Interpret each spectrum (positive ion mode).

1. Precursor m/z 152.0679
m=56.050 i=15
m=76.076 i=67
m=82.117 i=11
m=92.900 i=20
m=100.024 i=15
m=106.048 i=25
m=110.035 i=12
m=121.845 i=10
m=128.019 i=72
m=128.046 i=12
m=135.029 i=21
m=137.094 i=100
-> Composition C6H11NNaO2+; not identified further. This ion alone may not settle the call. RT = 15 s

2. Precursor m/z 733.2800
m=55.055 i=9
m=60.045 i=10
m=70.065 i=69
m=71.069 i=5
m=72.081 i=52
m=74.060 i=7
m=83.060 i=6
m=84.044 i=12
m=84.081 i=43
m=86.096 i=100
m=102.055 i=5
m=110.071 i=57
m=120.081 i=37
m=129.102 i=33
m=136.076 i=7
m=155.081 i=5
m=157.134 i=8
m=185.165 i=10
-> By mass alone: 157.134 C8H17N2O+, 155.081 C7H11N2O2+, 136.076 C8H10NO+, 129.102 C6H13N2O+, 120.081 C8H10N+, 110.071 C5H8N3+, 102.055 C4H8NO2+, 86.096 C5H12N+, 84.081 C5H10N+, 84.044 C4H6NO+, 83.060 C4H7N2+, 74.060 C3H8NO+, 72.081 C4H10N+, 70.065 C4H8N+, 60.045 C2H6NO+, 55.055 C4H7+. RT = 266 s

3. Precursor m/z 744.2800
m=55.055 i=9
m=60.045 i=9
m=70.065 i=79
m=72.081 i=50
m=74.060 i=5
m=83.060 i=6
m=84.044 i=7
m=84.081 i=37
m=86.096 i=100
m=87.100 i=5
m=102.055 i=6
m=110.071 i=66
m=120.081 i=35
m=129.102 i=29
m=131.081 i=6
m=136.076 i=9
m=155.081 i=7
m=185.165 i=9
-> By mass alone: 155.081 C7H11N2O2+, 136.076 C8H10NO+, 131.081 C5H11N2O2+, 129.102 C6H13N2O+, 120.081 C8H10N+, 110.071 C5H8N3+, 102.055 C4H8NO2+, 86.096 C5H12N+, 84.081 C5H10N+, 84.044 C4H6NO+, 83.060 C4H7N2+, 74.060 C3H8NO+, 72.081 C4H10N+, 70.065 C4H8N+, 60.045 C2H6NO+, 55.055 C4H7+. RT = 267 s

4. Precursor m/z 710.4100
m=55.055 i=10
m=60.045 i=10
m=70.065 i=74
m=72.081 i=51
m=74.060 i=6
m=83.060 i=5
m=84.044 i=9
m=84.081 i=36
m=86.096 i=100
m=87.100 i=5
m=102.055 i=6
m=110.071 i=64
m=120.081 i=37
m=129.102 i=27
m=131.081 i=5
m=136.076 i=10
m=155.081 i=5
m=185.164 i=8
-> By mass alone: 136.076 C8H10NO+, 131.081 C5H11N2O2+, 129.102 C6H13N2O+, 120.081 C8H10N+, 110.071 C5H8N3+, 102.055 C4H8NO2+, 86.096 C5H12N+, 84.081 C5H10N+, 84.044 C4H6NO+, 83.060 C4H7N2+, 74.060 C3H8NO+, 72.081 C4H10N+, 70.065 C4H8N+, 60.045 C2H6NO+, 55.055 C4H7+. RT = 274 s

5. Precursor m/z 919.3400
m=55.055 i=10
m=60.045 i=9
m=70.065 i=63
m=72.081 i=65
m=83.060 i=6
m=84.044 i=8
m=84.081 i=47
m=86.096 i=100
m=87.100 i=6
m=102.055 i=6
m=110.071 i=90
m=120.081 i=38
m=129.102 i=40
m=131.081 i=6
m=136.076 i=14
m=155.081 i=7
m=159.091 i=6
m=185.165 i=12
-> By mass alone: 159.091 C10H11N2+, 155.081 C7H11N2O2+, 136.076 C8H10NO+, 131.081 C5H11N2O2+, 129.102 C6H13N2O+, 120.081 C8H10N+, 110.071 C5H8N3+, 102.055 C4H8NO2+, 86.096 C5H12N+, 84.081 C5H10N+, 84.044 C4H6NO+, 83.060 C4H7N2+, 72.081 C4H10N+, 70.065 C4H8N+, 60.045 C2H6NO+, 55.055 C4H7+. RT = 275 s

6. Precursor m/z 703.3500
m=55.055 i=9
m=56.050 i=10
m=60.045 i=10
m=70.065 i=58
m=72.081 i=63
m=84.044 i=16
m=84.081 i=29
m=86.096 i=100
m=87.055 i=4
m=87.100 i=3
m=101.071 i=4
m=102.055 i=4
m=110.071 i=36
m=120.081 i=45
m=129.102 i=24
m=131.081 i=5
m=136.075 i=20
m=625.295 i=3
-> By mass alone: 136.075 C8H10NO+, 131.081 C5H11N2O2+, 129.102 C6H13N2O+, 120.081 C8H10N+, 110.071 C5H8N3+, 86.096 C5H12N+, 84.081 C5H10N+, 84.044 C4H6NO+, 72.081 C4H10N+, 70.065 C4H8N+, 60.045 C2H6NO+, 56.050 C3H6N+, 55.055 C4H7+. RT = 282 s

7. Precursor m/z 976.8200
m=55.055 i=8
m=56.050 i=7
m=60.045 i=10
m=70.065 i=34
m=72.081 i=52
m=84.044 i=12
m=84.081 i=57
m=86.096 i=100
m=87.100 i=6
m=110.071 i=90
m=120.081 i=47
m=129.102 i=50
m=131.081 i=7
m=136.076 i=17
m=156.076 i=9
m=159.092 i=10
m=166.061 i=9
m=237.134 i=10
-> By mass alone: 159.092 C10H11N2+, 156.076 C6H10N3O2+, 136.076 C8H10NO+, 131.081 C5H11N2O2+, 129.102 C6H13N2O+, 120.081 C8H10N+, 110.071 C5H8N3+, 86.096 C5H12N+, 84.081 C5H10N+, 84.044 C4H6NO+, 72.081 C4H10N+, 70.065 C4H8N+, 60.045 C2H6NO+, 56.050 C3H6N+, 55.055 C4H7+. RT = 282 s

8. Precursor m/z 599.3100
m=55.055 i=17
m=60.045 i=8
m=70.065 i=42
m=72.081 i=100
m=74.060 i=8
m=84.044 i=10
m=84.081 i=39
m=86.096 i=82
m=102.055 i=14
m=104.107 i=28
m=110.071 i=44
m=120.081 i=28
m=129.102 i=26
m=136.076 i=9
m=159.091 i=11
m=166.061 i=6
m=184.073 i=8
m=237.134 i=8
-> By mass alone: 159.091 C10H11N2+, 136.076 C8H10NO+, 129.102 C6H13N2O+, 120.081 C8H10N+, 110.071 C5H8N3+, 104.107 C5H14NO+, 102.055 C4H8NO2+, 86.096 C5H12N+, 84.081 C5H10N+, 84.044 C4H6NO+, 74.060 C3H8NO+, 72.081 C4H10N+, 70.065 C4H8N+, 60.045 C2H6NO+, 55.055 C4H7+. RT = 283 s

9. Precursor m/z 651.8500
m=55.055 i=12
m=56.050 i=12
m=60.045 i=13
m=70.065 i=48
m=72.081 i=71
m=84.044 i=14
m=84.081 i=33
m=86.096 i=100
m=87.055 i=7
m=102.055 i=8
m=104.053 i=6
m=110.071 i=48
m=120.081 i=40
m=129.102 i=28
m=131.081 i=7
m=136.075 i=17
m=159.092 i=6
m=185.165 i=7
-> By mass alone: 159.092 C10H11N2+, 136.075 C8H10NO+, 131.081 C5H11N2O2+, 129.102 C6H13N2O+, 120.081 C8H10N+, 110.071 C5H8N3+, 102.055 C4H8NO2+, 87.055 C3H7N2O+, 86.096 C5H12N+, 84.081 C5H10N+, 84.044 C4H6NO+, 72.081 C4H10N+, 70.065 C4H8N+, 60.045 C2H6NO+, 56.050 C3H6N+, 55.055 C4H7+. RT = 284 s

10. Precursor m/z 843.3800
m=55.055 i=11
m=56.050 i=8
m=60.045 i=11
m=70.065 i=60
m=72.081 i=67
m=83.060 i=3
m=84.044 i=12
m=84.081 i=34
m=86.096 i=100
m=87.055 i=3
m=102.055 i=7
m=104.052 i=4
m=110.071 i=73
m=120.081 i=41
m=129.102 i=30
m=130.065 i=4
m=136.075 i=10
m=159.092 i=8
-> By mass alone: 159.092 C10H11N2+, 136.075 C8H10NO+, 129.102 C6H13N2O+, 120.081 C8H10N+, 110.071 C5H8N3+, 102.055 C4H8NO2+, 86.096 C5H12N+, 84.081 C5H10N+, 84.044 C4H6NO+, 72.081 C4H10N+, 70.065 C4H8N+, 60.045 C2H6NO+, 56.050 C3H6N+, 55.055 C4H7+. RT = 289 s

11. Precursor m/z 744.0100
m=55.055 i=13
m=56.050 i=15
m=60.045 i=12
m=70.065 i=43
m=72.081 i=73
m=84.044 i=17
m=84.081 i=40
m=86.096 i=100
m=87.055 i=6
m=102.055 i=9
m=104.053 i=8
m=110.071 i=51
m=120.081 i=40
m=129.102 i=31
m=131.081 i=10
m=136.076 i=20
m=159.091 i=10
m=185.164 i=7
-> By mass alone: 159.091 C10H11N2+, 136.076 C8H10NO+, 131.081 C5H11N2O2+, 129.102 C6H13N2O+, 120.081 C8H10N+, 110.071 C5H8N3+, 102.055 C4H8NO2+, 87.055 C3H7N2O+, 86.096 C5H12N+, 84.081 C5H10N+, 84.044 C4H6NO+, 72.081 C4H10N+, 70.065 C4H8N+, 60.045 C2H6NO+, 56.050 C3H6N+, 55.055 C4H7+. RT = 290 s

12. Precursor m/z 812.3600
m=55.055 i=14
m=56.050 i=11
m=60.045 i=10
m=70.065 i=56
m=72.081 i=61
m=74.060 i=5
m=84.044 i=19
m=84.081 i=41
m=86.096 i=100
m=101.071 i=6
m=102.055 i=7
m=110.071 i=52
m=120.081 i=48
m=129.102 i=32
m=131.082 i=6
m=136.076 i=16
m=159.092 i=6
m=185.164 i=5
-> By mass alone: 159.092 C10H11N2+, 136.076 C8H10NO+, 131.082 C5H11N2O2+, 129.102 C6H13N2O+, 120.081 C8H10N+, 110.071 C5H8N3+, 102.055 C4H8NO2+, 101.071 C4H9N2O+, 86.096 C5H12N+, 84.081 C5H10N+, 84.044 C4H6NO+, 74.060 C3H8NO+, 72.081 C4H10N+, 70.065 C4H8N+, 60.045 C2H6NO+, 56.050 C3H6N+, 55.055 C4H7+. RT = 291 s

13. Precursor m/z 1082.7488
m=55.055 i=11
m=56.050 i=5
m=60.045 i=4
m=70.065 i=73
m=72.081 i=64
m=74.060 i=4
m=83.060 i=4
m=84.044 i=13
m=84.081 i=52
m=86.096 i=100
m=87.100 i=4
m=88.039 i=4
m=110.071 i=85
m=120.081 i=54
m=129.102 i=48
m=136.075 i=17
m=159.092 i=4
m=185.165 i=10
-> By mass alone: 136.075 C8H10NO+, 129.102 C6H13N2O+, 120.081 C8H10N+, 110.071 C5H8N3+, 86.096 C5H12N+, 84.081 C5H10N+, 84.044 C4H6NO+, 72.081 C4H10N+, 70.065 C4H8N+, 56.050 C3H6N+, 55.055 C4H7+. RT = 292 s

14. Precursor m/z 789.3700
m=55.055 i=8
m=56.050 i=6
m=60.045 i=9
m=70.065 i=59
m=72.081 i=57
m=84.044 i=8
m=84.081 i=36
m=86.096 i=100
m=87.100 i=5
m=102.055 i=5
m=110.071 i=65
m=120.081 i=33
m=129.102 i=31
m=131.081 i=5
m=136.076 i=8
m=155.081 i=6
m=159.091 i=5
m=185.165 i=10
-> By mass alone: 159.091 C10H11N2+, 155.081 C7H11N2O2+, 136.076 C8H10NO+, 129.102 C6H13N2O+, 120.081 C8H10N+, 110.071 C5H8N3+, 102.055 C4H8NO2+, 86.096 C5H12N+, 84.081 C5H10N+, 84.044 C4H6NO+, 72.081 C4H10N+, 70.065 C4H8N+, 60.045 C2H6NO+, 56.050 C3H6N+, 55.055 C4H7+. RT = 295 s

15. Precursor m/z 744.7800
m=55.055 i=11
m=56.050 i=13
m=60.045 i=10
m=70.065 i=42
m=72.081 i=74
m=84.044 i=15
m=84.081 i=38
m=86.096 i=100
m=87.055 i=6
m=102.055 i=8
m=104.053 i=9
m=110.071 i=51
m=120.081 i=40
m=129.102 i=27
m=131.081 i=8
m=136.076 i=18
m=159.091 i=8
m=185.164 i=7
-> By mass alone: 159.091 C10H11N2+, 136.076 C8H10NO+, 131.081 C5H11N2O2+, 129.102 C6H13N2O+, 120.081 C8H10N+, 110.071 C5H8N3+, 102.055 C4H8NO2+, 87.055 C3H7N2O+, 86.096 C5H12N+, 84.081 C5H10N+, 84.044 C4H6NO+, 72.081 C4H10N+, 70.065 C4H8N+, 60.045 C2H6NO+, 56.050 C3H6N+, 55.055 C4H7+. RT = 296 s

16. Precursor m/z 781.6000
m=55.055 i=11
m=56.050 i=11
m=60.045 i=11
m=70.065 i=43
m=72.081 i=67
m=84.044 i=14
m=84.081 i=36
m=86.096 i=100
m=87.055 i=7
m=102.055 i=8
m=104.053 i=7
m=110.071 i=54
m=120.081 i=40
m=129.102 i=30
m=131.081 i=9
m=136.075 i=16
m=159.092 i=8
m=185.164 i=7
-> By mass alone: 159.092 C10H11N2+, 136.075 C8H10NO+, 131.081 C5H11N2O2+, 129.102 C6H13N2O+, 120.081 C8H10N+, 110.071 C5H8N3+, 102.055 C4H8NO2+, 87.055 C3H7N2O+, 86.096 C5H12N+, 84.081 C5H10N+, 84.044 C4H6NO+, 72.081 C4H10N+, 70.065 C4H8N+, 60.045 C2H6NO+, 56.050 C3H6N+, 55.055 C4H7+. RT = 296 s

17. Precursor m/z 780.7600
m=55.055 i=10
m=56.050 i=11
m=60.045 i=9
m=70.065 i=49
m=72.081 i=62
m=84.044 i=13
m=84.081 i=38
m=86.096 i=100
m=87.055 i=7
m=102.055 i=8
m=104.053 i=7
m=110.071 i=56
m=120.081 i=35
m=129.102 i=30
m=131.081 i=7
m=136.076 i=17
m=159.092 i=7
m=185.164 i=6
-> By mass alone: 159.092 C10H11N2+, 136.076 C8H10NO+, 131.081 C5H11N2O2+, 129.102 C6H13N2O+, 120.081 C8H10N+, 110.071 C5H8N3+, 102.055 C4H8NO2+, 87.055 C3H7N2O+, 86.096 C5H12N+, 84.081 C5H10N+, 84.044 C4H6NO+, 72.081 C4H10N+, 70.065 C4H8N+, 60.045 C2H6NO+, 56.050 C3H6N+, 55.055 C4H7+. RT = 300 s

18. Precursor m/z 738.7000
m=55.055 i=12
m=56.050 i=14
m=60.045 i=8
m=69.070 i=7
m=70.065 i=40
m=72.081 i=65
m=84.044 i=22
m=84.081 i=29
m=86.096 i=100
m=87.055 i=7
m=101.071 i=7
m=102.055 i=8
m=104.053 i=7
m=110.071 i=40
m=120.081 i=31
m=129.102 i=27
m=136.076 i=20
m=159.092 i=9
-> By mass alone: 159.092 C10H11N2+, 136.076 C8H10NO+, 129.102 C6H13N2O+, 120.081 C8H10N+, 110.071 C5H8N3+, 102.055 C4H8NO2+, 101.071 C4H9N2O+, 87.055 C3H7N2O+, 86.096 C5H12N+, 84.081 C5H10N+, 84.044 C4H6NO+, 72.081 C4H10N+, 70.065 C4H8N+, 69.070 C5H9+, 60.045 C2H6NO+, 56.050 C3H6N+, 55.055 C4H7+. RT = 304 s

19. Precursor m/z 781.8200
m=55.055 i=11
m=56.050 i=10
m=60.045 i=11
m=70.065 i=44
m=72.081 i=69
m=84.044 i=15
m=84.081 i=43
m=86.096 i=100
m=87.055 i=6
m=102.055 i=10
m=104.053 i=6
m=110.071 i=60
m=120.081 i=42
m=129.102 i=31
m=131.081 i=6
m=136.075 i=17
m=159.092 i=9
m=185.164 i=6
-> By mass alone: 159.092 C10H11N2+, 136.075 C8H10NO+, 131.081 C5H11N2O2+, 129.102 C6H13N2O+, 120.081 C8H10N+, 110.071 C5H8N3+, 102.055 C4H8NO2+, 87.055 C3H7N2O+, 86.096 C5H12N+, 84.081 C5H10N+, 84.044 C4H6NO+, 72.081 C4H10N+, 70.065 C4H8N+, 60.045 C2H6NO+, 56.050 C3H6N+, 55.055 C4H7+. RT = 319 s

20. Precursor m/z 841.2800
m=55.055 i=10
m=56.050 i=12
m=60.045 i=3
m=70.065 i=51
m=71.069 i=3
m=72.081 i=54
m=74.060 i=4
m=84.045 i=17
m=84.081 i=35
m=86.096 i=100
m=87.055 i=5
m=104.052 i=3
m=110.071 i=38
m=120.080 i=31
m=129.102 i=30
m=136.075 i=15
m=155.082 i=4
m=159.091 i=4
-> By mass alone: 136.075 C8H10NO+, 129.102 C6H13N2O+, 120.080 C8H10N+, 110.071 C5H8N3+, 87.055 C3H7N2O+, 86.096 C5H12N+, 84.081 C5H10N+, 84.045 C4H6NO+, 72.081 C4H10N+, 70.065 C4H8N+, 56.050 C3H6N+, 55.055 C4H7+. RT = 321 s

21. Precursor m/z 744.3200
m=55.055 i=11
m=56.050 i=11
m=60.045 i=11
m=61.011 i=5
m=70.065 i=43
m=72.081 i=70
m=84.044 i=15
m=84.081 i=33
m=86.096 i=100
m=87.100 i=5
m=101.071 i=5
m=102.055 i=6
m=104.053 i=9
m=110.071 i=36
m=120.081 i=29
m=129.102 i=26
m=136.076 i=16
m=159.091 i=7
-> By mass alone: 159.091 C10H11N2+, 136.076 C8H10NO+, 129.102 C6H13N2O+, 120.081 C8H10N+, 110.071 C5H8N3+, 102.055 C4H8NO2+, 86.096 C5H12N+, 84.081 C5H10N+, 84.044 C4H6NO+, 72.081 C4H10N+, 70.065 C4H8N+, 60.045 C2H6NO+, 56.050 C3H6N+, 55.055 C4H7+. RT = 333 s

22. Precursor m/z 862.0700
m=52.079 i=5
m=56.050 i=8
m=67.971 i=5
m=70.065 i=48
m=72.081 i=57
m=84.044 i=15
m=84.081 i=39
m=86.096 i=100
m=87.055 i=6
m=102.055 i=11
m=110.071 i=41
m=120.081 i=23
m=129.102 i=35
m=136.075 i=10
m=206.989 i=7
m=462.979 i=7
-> By mass alone: 136.075 C8H10NO+, 129.102 C6H13N2O+, 120.081 C8H10N+, 110.071 C5H8N3+, 102.055 C4H8NO2+, 87.055 C3H7N2O+, 86.096 C5H12N+, 84.081 C5H10N+, 84.044 C4H6NO+, 72.081 C4H10N+, 70.065 C4H8N+, 56.050 C3H6N+. RT = 341 s

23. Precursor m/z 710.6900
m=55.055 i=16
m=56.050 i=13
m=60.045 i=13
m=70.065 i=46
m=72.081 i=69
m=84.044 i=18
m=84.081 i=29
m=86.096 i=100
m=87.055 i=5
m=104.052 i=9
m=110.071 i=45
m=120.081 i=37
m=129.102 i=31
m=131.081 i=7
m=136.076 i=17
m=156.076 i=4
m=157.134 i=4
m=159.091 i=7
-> By mass alone: 136.076 C8H10NO+, 129.102 C6H13N2O+, 120.081 C8H10N+, 110.071 C5H8N3+, 86.096 C5H12N+, 84.081 C5H10N+, 84.044 C4H6NO+, 72.081 C4H10N+, 70.065 C4H8N+, 60.045 C2H6NO+, 56.050 C3H6N+, 55.055 C4H7+. Candidate ion formulas, none certain: C47H88N3O+ 0.16. RT = 350 s

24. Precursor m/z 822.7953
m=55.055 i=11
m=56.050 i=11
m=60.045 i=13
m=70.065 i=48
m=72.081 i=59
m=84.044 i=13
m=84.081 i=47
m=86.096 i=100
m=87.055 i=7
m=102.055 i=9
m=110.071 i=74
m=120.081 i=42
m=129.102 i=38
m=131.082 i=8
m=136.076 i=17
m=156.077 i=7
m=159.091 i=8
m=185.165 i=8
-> By mass alone: 159.091 C10H11N2+, 156.077 C6H10N3O2+, 136.076 C8H10NO+, 131.082 C5H11N2O2+, 129.102 C6H13N2O+, 120.081 C8H10N+, 110.071 C5H8N3+, 102.055 C4H8NO2+, 87.055 C3H7N2O+, 86.096 C5H12N+, 84.081 C5H10N+, 84.044 C4H6NO+, 72.081 C4H10N+, 70.065 C4H8N+, 60.045 C2H6NO+, 55.055 C4H7+. RT = 352 s

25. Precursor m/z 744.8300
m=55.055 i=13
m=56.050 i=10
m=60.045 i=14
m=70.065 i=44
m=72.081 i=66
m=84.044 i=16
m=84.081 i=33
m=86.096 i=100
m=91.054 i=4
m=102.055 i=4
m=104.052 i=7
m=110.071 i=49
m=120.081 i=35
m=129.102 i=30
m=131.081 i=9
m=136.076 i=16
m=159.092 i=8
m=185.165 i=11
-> By mass alone: 159.092 C10H11N2+, 136.076 C8H10NO+, 131.081 C5H11N2O2+, 129.102 C6H13N2O+, 120.081 C8H10N+, 110.071 C5H8N3+, 86.096 C5H12N+, 84.081 C5H10N+, 84.044 C4H6NO+, 72.081 C4H10N+, 70.065 C4H8N+, 60.045 C2H6NO+, 56.050 C3H6N+, 55.055 C4H7+. RT = 354 s

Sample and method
Sample origin: Mus musculus
Acquired on: Q Exactive
Preparation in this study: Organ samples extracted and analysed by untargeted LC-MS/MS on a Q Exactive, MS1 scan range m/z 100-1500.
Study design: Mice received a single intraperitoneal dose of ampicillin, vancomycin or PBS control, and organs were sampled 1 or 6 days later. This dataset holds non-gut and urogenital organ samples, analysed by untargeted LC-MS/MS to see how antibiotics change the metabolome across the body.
Sample: sex: female
Project: ABX 3D Mouse Plates 22-28
Tags: 3DMouse
